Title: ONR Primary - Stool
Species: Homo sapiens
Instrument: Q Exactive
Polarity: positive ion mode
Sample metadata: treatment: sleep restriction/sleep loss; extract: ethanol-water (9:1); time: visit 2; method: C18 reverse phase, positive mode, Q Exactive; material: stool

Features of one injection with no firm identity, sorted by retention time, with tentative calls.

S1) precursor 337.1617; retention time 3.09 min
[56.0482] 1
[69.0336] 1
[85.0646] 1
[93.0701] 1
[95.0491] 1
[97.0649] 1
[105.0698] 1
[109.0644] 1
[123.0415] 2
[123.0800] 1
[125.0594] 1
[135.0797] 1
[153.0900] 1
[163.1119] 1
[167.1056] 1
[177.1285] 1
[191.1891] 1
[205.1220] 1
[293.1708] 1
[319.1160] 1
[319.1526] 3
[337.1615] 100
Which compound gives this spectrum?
Best ion formula, uncertain: C16H26NaO6+.
Peaks:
- m/z 69.0336 C4H5O+
- m/z 85.0646 C5H9O+
- m/z 93.0701 C7H9+
- m/z 95.0491 C6H7O+
- m/z 97.0649 C6H9O+
- m/z 105.0698 C8H9+
- m/z 109.0644 C7H9O+
- m/z 123.0415 C5H8NaO2+
- m/z 123.0800 C8H11O+
- m/z 125.0594 C7H9O2+
- m/z 135.0797 C9H11O+
- m/z 163.1119 C11H15O+ (C5H11NaO5 lost)
- m/z 167.1056 C10H15O2+ (C6H11NaO4 lost)
- m/z 205.1220 C13H17O2+ (C3H9NaO4 lost)
- m/z 319.1526 C16H24NaO5+ (H2O lost)
- m/z 337.1615 C16H26NaO6+ precursor

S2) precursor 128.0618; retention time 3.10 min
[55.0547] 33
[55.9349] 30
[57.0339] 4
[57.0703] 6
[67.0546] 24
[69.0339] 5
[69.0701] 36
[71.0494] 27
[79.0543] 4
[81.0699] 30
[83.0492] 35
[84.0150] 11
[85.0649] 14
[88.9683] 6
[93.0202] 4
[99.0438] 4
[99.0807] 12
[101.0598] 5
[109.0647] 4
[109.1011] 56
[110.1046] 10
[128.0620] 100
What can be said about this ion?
Small ions: 67.0546 C5H7+.

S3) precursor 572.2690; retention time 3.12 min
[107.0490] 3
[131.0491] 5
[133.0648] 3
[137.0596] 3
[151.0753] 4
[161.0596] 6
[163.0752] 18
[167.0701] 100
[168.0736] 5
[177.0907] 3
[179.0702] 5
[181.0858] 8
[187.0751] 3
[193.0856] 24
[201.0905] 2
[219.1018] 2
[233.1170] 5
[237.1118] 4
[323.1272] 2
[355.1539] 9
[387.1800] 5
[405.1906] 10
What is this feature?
[M+NH4]+ of C27H38O12; a weak lead is Ssioriside, COc1cc(CC(CO)C(COC2OCC(O)C(O)C2O)Cc2cc(OC)c(O)c(OC)c2)cc(OC)c1O or something close to it.
Peaks:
- m/z 131.0491 C9H7O+
- m/z 151.0753 C9H11O2+
- m/z 161.0596 C10H9O2+
- m/z 163.0752 C10H11O2+
- m/z 167.0701 C9H11O3+
- m/z 179.0702 C10H11O3+
- m/z 181.0858 C10H13O3+
- m/z 193.0856 C11H13O3+
- m/z 233.1170 C14H17O3+
- m/z 405.1906 C22H29O7+ (C5H13NO5 lost)
Possible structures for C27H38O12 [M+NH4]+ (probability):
- Ssioriside, COc1cc(CC(CO)C(COC2OCC(O)C(O)C2O)Cc2cc(OC)c(O)c(OC)c2)cc(OC)c1O (0.69)
- none of these (0.31)

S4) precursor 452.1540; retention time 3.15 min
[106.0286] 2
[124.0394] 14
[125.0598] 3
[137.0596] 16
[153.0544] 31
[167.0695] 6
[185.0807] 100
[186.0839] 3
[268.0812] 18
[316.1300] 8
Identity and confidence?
C21H26NO10+; most likely C21H25NO10 as [M+H]+. No structure assigned.
Peaks:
- m/z 124.0394 C6H6NO2+
- m/z 137.0596 C8H9O2+
- m/z 153.0544 C8H9O3+
- m/z 167.0695 C9H11O3+
- m/z 185.0807 C9H13O4+
- m/z 268.0812 C12H14NO6+ (C9H12O4 lost)
Possible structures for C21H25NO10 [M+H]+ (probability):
- COc1cc(OC2OC(COC(=O)c3cccnc3)C(O)C(O)C2O)cc(OC)c1OC (in silico) (0.22)
- none of these (0.78)

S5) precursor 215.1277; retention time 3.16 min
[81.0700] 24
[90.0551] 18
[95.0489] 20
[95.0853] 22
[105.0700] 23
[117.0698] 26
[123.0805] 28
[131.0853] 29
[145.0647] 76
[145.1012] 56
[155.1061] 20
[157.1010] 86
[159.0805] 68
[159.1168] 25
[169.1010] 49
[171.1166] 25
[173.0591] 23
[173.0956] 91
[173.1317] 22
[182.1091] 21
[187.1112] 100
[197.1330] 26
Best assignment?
Composition C11H19O4+; not identified further. This scan alone may not settle the call.

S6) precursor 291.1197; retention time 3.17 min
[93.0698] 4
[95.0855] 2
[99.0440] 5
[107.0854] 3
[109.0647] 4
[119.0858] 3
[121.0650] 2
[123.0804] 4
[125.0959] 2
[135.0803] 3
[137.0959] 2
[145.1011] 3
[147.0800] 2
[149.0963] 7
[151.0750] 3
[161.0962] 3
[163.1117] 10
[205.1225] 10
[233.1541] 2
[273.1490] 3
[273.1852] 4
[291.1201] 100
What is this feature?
C14H20NaO5+; most likely C14H20O5 as [M+Na]+. No structure assigned.
Peaks:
- m/z 93.0698 C7H9+ (C7H11NaO5 lost)
- m/z 95.0855 C7H11+ (C7H9NaO5 lost)
- m/z 99.0440 C5H7O2+ (C9H13NaO3 lost)
- m/z 107.0854 C8H11+ (C6H9NaO5 lost)
- m/z 109.0647 C7H9O+ (C7H11NaO4 lost)
- m/z 119.0858 C9H11+ (C5H9NaO5 lost)
- m/z 121.0650 C8H9O+ (C6H11NaO4 lost)
- m/z 123.0804 C8H11O+ (C6H9NaO4 lost)
- m/z 125.0959 C8H13O+ (C6H7NaO4 lost)
- m/z 135.0803 C9H11O+ (C5H9NaO4 lost)
- m/z 137.0959 C9H13O+ (C5H7NaO4 lost)
- m/z 145.1011 C11H13+ (C3H7NaO5 lost)
- m/z 147.0800 C10H11O+ (C4H9NaO4 lost)
- m/z 149.0963 C10H13O+ (C4H7NaO4 lost)
- m/z 151.0750 C9H11O2+ (C5H9NaO3 lost)
- m/z 161.0962 C11H13O+ (C3H7NaO4 lost)
- m/z 163.1117 C11H15O+ (C3H5NaO4 lost)
- m/z 205.1225 C13H17O2+ (CH3NaO3 lost)
- m/z 291.1201 C14H20NaO5+ precursor

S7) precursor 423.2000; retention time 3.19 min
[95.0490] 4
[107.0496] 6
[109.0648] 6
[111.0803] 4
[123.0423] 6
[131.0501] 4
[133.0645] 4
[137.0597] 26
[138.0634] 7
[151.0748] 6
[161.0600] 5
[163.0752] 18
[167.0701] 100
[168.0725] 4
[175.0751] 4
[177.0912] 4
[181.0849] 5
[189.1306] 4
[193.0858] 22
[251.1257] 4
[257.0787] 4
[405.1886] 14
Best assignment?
Small ions: 137.0597 C8H9O2+, 109.0648 C7H9O+, 107.0496 C7H7O+.

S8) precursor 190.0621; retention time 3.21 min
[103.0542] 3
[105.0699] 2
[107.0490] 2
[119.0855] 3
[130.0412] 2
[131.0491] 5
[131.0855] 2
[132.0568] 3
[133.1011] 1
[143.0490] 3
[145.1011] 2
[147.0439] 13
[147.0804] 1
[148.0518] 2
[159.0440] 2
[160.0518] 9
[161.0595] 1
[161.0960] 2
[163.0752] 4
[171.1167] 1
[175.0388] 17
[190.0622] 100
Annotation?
Reads as calcium adduct ion (CaC5H14N2O3+).

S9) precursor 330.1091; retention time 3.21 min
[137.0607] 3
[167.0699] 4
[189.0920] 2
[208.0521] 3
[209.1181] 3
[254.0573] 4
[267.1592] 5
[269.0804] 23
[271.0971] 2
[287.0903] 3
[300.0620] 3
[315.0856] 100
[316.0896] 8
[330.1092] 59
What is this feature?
Reads as metal adduct ion.

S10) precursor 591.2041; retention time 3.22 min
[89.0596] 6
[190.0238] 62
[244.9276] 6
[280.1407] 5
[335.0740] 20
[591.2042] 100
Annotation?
Best ion formula, uncertain: C27H36NaO13+.
Peaks:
- m/z 89.0596 C4H9O2+
- m/z 190.0238 C8H7NaO4+•
- m/z 335.0740 C14H16NaO8+
- m/z 591.2042 C27H36NaO13+ precursor

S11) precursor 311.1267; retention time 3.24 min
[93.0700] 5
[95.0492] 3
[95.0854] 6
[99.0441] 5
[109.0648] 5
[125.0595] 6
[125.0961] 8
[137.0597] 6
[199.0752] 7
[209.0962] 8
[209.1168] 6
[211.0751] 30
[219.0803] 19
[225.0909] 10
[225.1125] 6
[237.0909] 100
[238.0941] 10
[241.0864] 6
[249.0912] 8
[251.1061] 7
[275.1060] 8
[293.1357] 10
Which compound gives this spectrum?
C19H19O4+; most likely C19H18O4 as [M+H]+. No structure assigned.
Peaks:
- m/z 93.0700 C7H9+
- m/z 95.0854 C7H11+
- m/z 99.0441 C5H7O2+
- m/z 109.0648 C7H9O+
- m/z 125.0595 C7H9O2+ (C12H10O2 lost)
- m/z 125.0961 C8H13O+ (C11H6O3 lost)
- m/z 137.0597 C8H9O2+ (C11H10O2 lost)
- m/z 199.0752 C13H11O2+ (C6H8O2 lost)
- m/z 209.0962 C15H13O+ (C4H6O3 lost)
- m/z 211.0751 C14H11O2+ (C5H8O2 lost)
- m/z 219.0803 C16H11O+ (C3H8O3 lost)
- m/z 225.0909 C15H13O2+ (C4H6O2 lost)
- m/z 237.0909 C16H13O2+ (C3H6O2 lost)
- m/z 241.0864 C15H13O3+ (C4H6O lost)
- m/z 249.0912 C17H13O2+ (C2H6O2 lost)
- m/z 251.1061 C17H15O2+ (C2H4O2 lost)
- m/z 275.1060 C19H15O2+ (2 H2O lost)
Possible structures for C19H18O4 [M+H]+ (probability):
- O=C1CCc2ccc(O)c(c2)-c2cc(ccc2O)CCC2OC12 (0.09)
- O=C1C=CC(O)Cc2ccc(O)c(c2)-c2cc(ccc2O)CC1 (0.07)
- O=C1C=CCCc2ccc(O)c(c2)-c2cc(ccc2O)CC1O (0.05)
- O=C1Cc2ccc(O)c(c2)-c2cc(ccc2O)CCCC2OC12 (0.05)
- none of these (0.74)

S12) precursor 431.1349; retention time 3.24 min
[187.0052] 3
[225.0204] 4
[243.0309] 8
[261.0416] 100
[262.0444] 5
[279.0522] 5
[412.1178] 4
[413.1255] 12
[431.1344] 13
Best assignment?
Candidate ion formulas, none certain: C17H30NaO7P2+ (92% of fragment height). Neutral losses: H2O to 413.1255.

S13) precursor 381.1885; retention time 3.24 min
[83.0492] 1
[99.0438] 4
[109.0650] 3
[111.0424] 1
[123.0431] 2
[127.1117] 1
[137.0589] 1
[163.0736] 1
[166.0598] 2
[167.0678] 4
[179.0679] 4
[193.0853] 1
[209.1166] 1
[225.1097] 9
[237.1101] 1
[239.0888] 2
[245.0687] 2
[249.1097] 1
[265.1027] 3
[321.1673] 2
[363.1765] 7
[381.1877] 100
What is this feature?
Best ion formula, uncertain: C18H30NaO7+. This scan alone may not settle the call.
Peaks:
- m/z 83.0492 C5H7O+
- m/z 99.0438 C5H7O2+
- m/z 109.0650 C7H9O+
- m/z 111.0424 C4H8NaO2+
- m/z 123.0431 C7H7O2+
- m/z 127.1117 C8H15O+
- m/z 137.0589 C8H9O2+
- m/z 163.0736 C8H12NaO2+
- m/z 167.0678 C7H12NaO3+
- m/z 179.0679 C8H12NaO3+
- m/z 193.0853 C11H13O3+ (C7H17NaO4 lost)
- m/z 209.1166 C12H17O3+ (C6H13NaO4 lost)
- m/z 225.1097 C10H18NaO4+ (C8H12O3 lost)
- m/z 237.1101 C11H18NaO4+ (C7H12O3 lost)
- m/z 239.0888 C10H16NaO5+ (C8H14O2 lost)
- m/z 249.1097 C12H18NaO4+ (C6H12O3 lost)
- m/z 321.1673 C16H26NaO5+ (C2H4O2 lost)
- m/z 363.1765 C18H28NaO6+ (H2O lost)
- m/z 381.1877 C18H30NaO7+ precursor

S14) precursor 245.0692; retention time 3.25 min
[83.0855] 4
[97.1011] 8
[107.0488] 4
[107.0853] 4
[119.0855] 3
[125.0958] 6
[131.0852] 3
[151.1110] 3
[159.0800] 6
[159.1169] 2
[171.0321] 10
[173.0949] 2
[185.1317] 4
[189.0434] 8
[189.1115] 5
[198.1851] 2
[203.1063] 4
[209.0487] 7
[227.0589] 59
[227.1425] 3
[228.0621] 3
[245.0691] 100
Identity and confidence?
Neutral losses: H2O to 227.0589, 2 H2O to 209.0487. Small ions: 125.0958 C8H13O+, 107.0853 C8H11+, 107.0488 C7H7O+, 97.1011 C7H13+, 83.0855 C6H11+.

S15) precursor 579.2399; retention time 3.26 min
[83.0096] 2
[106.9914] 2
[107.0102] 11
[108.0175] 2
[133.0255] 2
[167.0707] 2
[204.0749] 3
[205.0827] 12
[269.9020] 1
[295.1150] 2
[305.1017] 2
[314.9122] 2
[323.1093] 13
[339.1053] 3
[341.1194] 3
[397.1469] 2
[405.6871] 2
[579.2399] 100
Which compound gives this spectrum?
C27H40NaO12+; most likely C27H40O12 as [M+Na]+. No structure assigned.
Peaks:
- m/z 83.0096 C2H4NaO2+
- m/z 107.0102 C4H4NaO2+
- m/z 133.0255 C6H6NaO2+
- m/z 167.0707 C9H11O3+
- m/z 204.0749 C10H13NaO3+•
- m/z 205.0827 C10H14NaO3+
- m/z 295.1150 C13H20NaO6+
- m/z 305.1017 C16H17O6+
- m/z 323.1093 C14H20NaO7+
- m/z 339.1053 C14H20NaO8+
- m/z 341.1194 C14H22NaO8+
- m/z 397.1469 C17H26NaO9+ (C10H14O3 lost)
- m/z 579.2399 C27H40NaO12+ precursor

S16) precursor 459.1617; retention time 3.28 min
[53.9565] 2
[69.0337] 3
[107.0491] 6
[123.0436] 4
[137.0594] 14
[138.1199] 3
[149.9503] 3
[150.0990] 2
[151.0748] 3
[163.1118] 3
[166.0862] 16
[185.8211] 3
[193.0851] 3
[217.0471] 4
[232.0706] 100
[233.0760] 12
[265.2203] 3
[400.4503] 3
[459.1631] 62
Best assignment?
Tentatively COc1cc(C(O)C(CO)Oc2c(OC)cc(C=CCO)cc2OC)cc(OC)c1O (C22H28O9, [M+Na]+).
Peaks:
- m/z 107.0491 C7H7O+
- m/z 123.0436 C7H7O2+
- m/z 137.0594 C8H9O2+
- m/z 217.0471 C10H10NaO4+
- m/z 232.0706 C11H13NaO4+•
- m/z 459.1631 C22H28NaO9+ precursor
Possible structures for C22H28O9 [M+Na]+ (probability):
- COc1cc(C(O)C(CO)Oc2c(OC)cc(C=CCO)cc2OC)cc(OC)c1O (0.51)
- none of these (0.49)

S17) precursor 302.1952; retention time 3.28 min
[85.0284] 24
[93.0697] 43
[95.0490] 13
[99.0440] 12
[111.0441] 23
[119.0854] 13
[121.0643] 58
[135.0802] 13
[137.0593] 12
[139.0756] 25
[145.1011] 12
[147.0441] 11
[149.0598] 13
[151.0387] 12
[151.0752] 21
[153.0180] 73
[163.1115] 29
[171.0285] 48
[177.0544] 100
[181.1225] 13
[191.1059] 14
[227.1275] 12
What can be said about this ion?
Best ion formula, uncertain: C15H28NO5+. This scan alone may not settle the call.
Peaks:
- m/z 85.0284 C4H5O2+
- m/z 93.0697 C7H9+
- m/z 95.0490 C6H7O+
- m/z 99.0440 C5H7O2+
- m/z 111.0441 C6H7O2+ (C9H21NO3 lost)
- m/z 119.0854 C9H11+ (C6H17NO5 lost)
- m/z 121.0643 C8H9O+ (C7H19NO4 lost)
- m/z 135.0802 C9H11O+ (C6H17NO4 lost)
- m/z 137.0593 C8H9O2+ (C7H19NO3 lost)
- m/z 139.0756 C8H11O2+ (C7H17NO3 lost)
- m/z 145.1011 C11H13+ (C4H15NO5 lost)
- m/z 147.0441 C9H7O2+ (C6H21NO3 lost)
- m/z 149.0598 C9H9O2+ (C6H19NO3 lost)
- m/z 151.0387 C8H7O3+ (C7H21NO2 lost)
- m/z 151.0752 C9H11O2+ (C6H17NO3 lost)
- m/z 153.0180 C7H5O4+ (C8H23NO lost)
- m/z 163.1115 C11H15O+ (C4H13NO4 lost)
- m/z 181.1225 C11H17O2+ (C4H11NO3 lost)
- m/z 191.1059 C12H15O2+ (C3H13NO3 lost)
- m/z 227.1275 C12H19O4+ (C3H9NO lost)

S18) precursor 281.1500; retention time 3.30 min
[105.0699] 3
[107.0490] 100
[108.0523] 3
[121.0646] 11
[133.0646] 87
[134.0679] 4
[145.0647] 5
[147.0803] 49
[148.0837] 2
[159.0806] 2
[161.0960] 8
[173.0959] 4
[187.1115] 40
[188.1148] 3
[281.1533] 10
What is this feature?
Candidate ion formulas, none certain: C14H21N2O4+ (94% of fragment height). Small ions: 121.0646 C8H9O+, 107.0490 C7H7O+.

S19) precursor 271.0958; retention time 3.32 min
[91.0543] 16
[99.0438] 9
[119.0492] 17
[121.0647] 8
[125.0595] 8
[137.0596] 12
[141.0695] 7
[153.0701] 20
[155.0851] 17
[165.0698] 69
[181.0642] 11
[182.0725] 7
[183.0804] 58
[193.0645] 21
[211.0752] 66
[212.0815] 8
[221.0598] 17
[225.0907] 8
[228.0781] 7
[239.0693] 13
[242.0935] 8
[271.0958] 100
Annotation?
[M+H]+ of C16H14O4; a weak lead is COc1cc(C=Cc2ccc(O)c(C=O)c2)ccc1O or something close to it.
Peaks:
- m/z 91.0543 C7H7+ (C9H8O4 lost)
- m/z 99.0438 C5H7O2+ (C11H8O2 lost)
- m/z 119.0492 C8H7O+ (C8H8O3 lost)
- m/z 121.0647 C8H9O+ (C8H6O3 lost)
- m/z 125.0595 C7H9O2+ (C9H6O2 lost)
- m/z 137.0596 C8H9O2+ (C8H6O2 lost)
- m/z 141.0695 C11H9+ (C5H6O4 lost)
- m/z 153.0701 C12H9+ (C4H6O4 lost)
- m/z 155.0851 C12H11+ (C4H4O4 lost)
- m/z 165.0698 C13H9+ (C3H6O4 lost)
- m/z 181.0642 C13H9O+ (C3H6O3 lost)
- m/z 182.0725 C13H10O+•
- m/z 183.0804 C13H11O+ (C3H4O3 lost)
- m/z 193.0645 C14H9O+ (C2H6O3 lost)
- m/z 211.0752 C14H11O2+ (C2H4O2 lost)
- m/z 221.0598 C15H9O2+ (CH6O2 lost)
- m/z 225.0907 C15H13O2+ (CH2O2 lost)
- m/z 228.0781 C14H12O3+•
- m/z 239.0693 C15H11O3+ (CH4O lost)
- m/z 242.0935 C15H14O3+•
- m/z 271.0958 C16H15O4+ precursor
Possible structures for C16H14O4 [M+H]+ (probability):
- COc1cc(C=Cc2ccc(O)c(C=O)c2)ccc1O (0.12)
- COc1cc(C=Cc2ccc(O)cc2)cc(C=O)c1O (in silico) (0.05)
- none of these (0.83)

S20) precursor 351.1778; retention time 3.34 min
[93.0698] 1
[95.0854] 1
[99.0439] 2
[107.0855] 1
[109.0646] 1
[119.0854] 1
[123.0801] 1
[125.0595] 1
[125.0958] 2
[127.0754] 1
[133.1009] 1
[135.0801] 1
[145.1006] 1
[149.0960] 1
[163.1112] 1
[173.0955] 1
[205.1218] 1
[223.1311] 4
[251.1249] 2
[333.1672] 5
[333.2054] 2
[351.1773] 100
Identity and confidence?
C17H28NaO6+; most likely C17H28O6 as [M+Na]+. No structure assigned.
Peaks:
- m/z 93.0698 C7H9+
- m/z 95.0854 C7H11+
- m/z 99.0439 C5H7O2+
- m/z 107.0855 C8H11+
- m/z 109.0646 C7H9O+
- m/z 119.0854 C9H11+
- m/z 123.0801 C8H11O+
- m/z 125.0595 C7H9O2+
- m/z 125.0958 C8H13O+
- m/z 127.0754 C7H11O2+
- m/z 133.1009 C10H13+
- m/z 135.0801 C9H11O+
- m/z 145.1006 C11H13+
- m/z 149.0960 C10H13O+
- m/z 163.1112 C11H15O+ (C6H13NaO5 lost)
- m/z 173.0955 C12H13O+ (C5H15NaO5 lost)
- m/z 205.1218 C13H17O2+ (C4H11NaO4 lost)
- m/z 223.1311 C11H20NaO3+ (C6H8O3 lost)
- m/z 251.1249 C12H20NaO4+ (C5H8O2 lost)
- m/z 333.1672 C17H26NaO5+ (H2O lost)
- m/z 351.1773 C17H28NaO6+ precursor

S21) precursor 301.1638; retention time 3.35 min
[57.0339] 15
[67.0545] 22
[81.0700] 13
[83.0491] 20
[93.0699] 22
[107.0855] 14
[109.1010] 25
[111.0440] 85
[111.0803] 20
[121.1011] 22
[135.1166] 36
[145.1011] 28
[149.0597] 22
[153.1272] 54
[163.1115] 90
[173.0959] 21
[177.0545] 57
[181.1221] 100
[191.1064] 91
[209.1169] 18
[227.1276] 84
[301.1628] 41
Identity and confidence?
Best ion formula, uncertain: C15H25O6+.
Peaks:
- m/z 57.0339 C3H5O+
- m/z 67.0545 C5H7+
- m/z 81.0700 C6H9+
- m/z 83.0491 C5H7O+
- m/z 93.0699 C7H9+
- m/z 107.0855 C8H11+ (C7H14O6 lost)
- m/z 109.1010 C8H13+ (C7H12O6 lost)
- m/z 111.0440 C6H7O2+ (C9H18O4 lost)
- m/z 111.0803 C7H11O+ (C8H14O5 lost)
- m/z 121.1011 C9H13+ (C6H12O6 lost)
- m/z 135.1166 C10H15+ (C5H10O6 lost)
- m/z 145.1011 C11H13+ (C4H12O6 lost)
- m/z 149.0597 C9H9O2+ (C6H16O4 lost)
- m/z 153.1272 C10H17O+ (C5H8O5 lost)
- m/z 163.1115 C11H15O+ (C4H10O5 lost)
- m/z 173.0959 C12H13O+ (C3H12O5 lost)
- m/z 181.1221 C11H17O2+ (C4H8O4 lost)
- m/z 191.1064 C12H15O2+ (C3H10O4 lost)
- m/z 209.1169 C12H17O3+ (C3H8O3 lost)
- m/z 227.1276 C12H19O4+ (C3H6O2 lost)
- m/z 301.1628 C15H25O6+ precursor

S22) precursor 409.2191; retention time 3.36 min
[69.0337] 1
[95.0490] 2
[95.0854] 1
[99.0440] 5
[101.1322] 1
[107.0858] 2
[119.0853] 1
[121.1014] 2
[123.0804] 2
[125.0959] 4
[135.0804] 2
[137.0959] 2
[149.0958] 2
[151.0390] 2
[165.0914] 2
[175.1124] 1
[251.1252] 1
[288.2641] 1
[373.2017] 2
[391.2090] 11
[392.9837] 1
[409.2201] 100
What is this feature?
Best ion formula, uncertain: C20H34NaO7+.
Peaks:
- m/z 69.0337 C4H5O+
- m/z 95.0490 C6H7O+
- m/z 95.0854 C7H11+
- m/z 99.0440 C5H7O2+
- m/z 101.1322 C7H17+
- m/z 107.0858 C8H11+
- m/z 119.0853 C9H11+
- m/z 121.1014 C9H13+
- m/z 123.0804 C8H11O+
- m/z 125.0959 C8H13O+
- m/z 135.0804 C9H11O+
- m/z 137.0959 C9H13O+
- m/z 149.0958 C10H13O+
- m/z 151.0390 C8H7O3+
- m/z 165.0914 C10H13O2+
- m/z 175.1124 C12H15O+
- m/z 251.1252 C12H20NaO4+ (C8H14O3 lost)
- m/z 391.2090 C20H32NaO6+ (H2O lost)
- m/z 409.2201 C20H34NaO7+ precursor
Possible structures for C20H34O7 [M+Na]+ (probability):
- Rhodojaponin VI, CC1(O)CC23CC(O)C4(O)C(C(O)C(O)C4(C)C)C(C)(O)C2CCC1C3O (0.11)
- Kalmitoxin I, CC1(O)CC23C(O)C1CCC2C(C)(O)C1CC(O)C(C)(C)C1(O)C(O)C3O (0.04)
- none of these (0.85)
